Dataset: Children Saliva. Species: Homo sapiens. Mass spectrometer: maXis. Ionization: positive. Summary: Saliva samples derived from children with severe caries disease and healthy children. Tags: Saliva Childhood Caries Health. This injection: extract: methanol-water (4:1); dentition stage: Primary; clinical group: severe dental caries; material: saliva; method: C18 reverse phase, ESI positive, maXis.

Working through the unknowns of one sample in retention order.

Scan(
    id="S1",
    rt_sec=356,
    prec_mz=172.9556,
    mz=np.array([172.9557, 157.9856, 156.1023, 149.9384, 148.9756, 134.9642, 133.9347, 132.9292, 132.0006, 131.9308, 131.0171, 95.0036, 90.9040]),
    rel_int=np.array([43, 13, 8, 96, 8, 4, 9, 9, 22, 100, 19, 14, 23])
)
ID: Reads as inorganic or metal-containing ion.

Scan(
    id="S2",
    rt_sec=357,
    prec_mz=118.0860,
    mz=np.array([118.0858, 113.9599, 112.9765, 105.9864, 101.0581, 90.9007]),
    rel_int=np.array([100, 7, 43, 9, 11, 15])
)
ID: Best ion formula, uncertain: C5H12NO2+.

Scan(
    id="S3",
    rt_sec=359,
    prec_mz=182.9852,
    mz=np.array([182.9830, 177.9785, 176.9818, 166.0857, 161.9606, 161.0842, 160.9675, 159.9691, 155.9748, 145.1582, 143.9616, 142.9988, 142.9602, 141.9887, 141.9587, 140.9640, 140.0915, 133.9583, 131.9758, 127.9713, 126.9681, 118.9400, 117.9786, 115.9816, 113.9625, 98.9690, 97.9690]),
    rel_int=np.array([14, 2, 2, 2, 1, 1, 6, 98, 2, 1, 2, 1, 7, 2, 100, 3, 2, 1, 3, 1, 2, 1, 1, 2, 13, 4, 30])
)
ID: Reads as inorganic or metal-containing ion.

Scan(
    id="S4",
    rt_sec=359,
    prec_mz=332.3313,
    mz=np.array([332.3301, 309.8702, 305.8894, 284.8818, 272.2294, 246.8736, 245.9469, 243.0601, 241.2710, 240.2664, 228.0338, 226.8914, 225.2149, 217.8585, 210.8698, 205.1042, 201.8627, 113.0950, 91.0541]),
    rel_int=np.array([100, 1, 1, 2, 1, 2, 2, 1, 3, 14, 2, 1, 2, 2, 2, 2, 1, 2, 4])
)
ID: Ion formula C23H42N+; adduct and structure open.

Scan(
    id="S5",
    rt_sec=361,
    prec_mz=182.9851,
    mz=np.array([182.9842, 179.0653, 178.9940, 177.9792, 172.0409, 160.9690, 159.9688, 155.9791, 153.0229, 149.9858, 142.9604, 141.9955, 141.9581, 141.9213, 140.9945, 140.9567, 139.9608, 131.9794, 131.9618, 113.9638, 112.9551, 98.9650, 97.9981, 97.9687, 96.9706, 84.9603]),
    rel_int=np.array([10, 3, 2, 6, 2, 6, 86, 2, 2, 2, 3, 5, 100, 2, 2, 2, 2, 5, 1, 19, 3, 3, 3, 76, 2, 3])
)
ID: Reads as inorganic or metal-containing ion.

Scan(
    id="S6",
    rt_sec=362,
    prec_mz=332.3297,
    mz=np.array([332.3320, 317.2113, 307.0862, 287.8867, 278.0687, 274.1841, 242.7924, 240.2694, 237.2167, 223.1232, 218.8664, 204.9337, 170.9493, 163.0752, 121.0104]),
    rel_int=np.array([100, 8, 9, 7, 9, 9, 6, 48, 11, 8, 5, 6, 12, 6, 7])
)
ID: Tentatively Benzyl-dimethyl-tetradecylammonium, CCCCCCCCCCCCCC[N+](C)(C)Cc1ccccc1 or a related isomer (C23H42N, [M]+).

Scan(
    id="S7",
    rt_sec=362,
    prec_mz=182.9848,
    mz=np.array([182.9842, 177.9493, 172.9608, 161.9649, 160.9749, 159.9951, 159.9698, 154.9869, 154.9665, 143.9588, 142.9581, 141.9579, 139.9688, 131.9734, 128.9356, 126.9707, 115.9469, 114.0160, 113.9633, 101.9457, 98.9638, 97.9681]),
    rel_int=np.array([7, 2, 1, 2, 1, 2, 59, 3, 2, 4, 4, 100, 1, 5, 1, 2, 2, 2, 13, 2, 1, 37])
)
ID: Reads as inorganic or metal-containing ion.

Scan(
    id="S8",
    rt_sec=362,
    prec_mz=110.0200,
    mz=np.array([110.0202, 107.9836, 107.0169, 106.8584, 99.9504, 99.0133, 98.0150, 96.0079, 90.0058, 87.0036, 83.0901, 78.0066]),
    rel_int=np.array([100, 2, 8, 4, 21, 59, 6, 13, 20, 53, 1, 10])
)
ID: Probably not a sample metabolite as such: magnesium adduct ion, MgC2H7O2Na+. This scan alone may not settle the call.

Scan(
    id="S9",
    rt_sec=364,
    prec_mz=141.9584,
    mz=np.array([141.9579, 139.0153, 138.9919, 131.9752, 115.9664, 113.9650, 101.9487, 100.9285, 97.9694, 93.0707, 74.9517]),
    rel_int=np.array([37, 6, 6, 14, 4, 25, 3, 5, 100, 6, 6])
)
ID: Reads as inorganic or metal-containing ion.

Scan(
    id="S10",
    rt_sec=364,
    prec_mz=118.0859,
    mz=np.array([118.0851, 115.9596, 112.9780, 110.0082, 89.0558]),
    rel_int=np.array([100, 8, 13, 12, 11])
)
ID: Best ion formula, uncertain: C5H12NO2+. This scan alone may not settle the call.

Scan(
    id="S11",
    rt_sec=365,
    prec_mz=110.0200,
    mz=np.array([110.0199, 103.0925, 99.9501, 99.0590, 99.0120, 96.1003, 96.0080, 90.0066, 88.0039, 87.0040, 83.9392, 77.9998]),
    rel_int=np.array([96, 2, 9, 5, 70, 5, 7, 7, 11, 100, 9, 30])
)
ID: Probably not a sample metabolite as such: magnesium adduct ion, MgC2H7O2Na+. This scan alone may not settle the call.

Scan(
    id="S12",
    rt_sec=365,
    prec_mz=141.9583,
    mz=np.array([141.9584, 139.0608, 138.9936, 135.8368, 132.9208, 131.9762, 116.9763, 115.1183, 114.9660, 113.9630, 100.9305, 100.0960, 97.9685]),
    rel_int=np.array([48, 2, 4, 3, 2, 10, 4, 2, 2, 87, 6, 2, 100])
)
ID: Reads as inorganic or metal-containing ion.

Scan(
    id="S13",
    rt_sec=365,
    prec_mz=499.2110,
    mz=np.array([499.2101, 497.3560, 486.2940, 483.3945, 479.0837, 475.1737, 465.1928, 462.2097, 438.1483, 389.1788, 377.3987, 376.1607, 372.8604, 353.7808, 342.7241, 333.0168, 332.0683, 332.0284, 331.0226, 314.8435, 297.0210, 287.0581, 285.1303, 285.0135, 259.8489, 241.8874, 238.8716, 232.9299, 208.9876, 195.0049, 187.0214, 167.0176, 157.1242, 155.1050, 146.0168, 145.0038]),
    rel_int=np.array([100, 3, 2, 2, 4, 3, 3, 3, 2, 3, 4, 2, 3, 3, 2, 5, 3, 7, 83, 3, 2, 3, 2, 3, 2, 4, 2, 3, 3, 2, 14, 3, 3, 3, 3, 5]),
    label=["C26H31F4O5+ precursor", "", "", "", "", "", "", "", "", "", "", "", "", "", "", "", "", "", "C14H7F4O5+", "", "", "", "", "", "", "", "", "", "", "", "C5H6F3O4+", "", "", "C7H14F3+", "", ""]
)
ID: Tentatively CCCCCCCCCCCCOC(=O)c1c(F)c(F)c(Oc2ccc(O)c(=O)cc2)c(F)c1F or a related isomer (C26H30F4O5, [M+H]+). Class: Benzene and substituted derivatives.
Possible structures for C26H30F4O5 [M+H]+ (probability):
- 0.69 CCCCCCCCCCCCOC(=O)c1c(F)c(F)c(Oc2ccc(O)c(=O)cc2)c(F)c1F
- 0.31 other

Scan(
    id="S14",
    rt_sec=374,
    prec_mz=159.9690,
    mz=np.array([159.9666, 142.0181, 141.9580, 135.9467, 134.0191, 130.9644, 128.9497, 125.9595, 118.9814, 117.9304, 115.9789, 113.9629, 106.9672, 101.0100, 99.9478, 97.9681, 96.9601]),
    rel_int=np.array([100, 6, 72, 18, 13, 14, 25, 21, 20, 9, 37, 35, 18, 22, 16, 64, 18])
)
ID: Mass differences fit H2O to 141.9580, CO2 to 115.9789, CH2O2 to 113.9629, C2H4O2 to 99.9478.

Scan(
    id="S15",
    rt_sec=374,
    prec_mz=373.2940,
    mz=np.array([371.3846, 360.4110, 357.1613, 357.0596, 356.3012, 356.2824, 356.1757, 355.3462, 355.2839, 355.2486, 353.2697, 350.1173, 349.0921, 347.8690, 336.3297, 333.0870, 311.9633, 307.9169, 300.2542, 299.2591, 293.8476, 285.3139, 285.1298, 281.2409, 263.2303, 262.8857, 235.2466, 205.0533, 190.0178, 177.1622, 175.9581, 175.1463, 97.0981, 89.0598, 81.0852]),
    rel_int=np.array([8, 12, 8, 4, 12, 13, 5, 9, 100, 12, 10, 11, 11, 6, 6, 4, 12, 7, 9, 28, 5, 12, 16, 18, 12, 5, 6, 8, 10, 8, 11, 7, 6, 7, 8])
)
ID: Best ion formula, uncertain: C21H41O5+.

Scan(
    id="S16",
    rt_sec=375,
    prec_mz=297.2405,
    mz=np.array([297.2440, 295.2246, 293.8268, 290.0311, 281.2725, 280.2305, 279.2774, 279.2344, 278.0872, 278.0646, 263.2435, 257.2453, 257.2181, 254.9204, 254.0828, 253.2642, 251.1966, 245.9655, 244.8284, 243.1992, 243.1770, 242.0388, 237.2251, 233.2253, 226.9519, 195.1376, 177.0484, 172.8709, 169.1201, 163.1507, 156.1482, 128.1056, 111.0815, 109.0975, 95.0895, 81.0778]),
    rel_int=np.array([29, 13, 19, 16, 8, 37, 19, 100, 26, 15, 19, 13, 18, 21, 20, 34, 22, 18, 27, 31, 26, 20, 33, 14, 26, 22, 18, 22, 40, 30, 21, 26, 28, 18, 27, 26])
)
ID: Ion formula C18H33O3+; adduct and structure open. This scan alone may not settle the call. Some main peaks are unassigned, so the spectrum may be mixed.
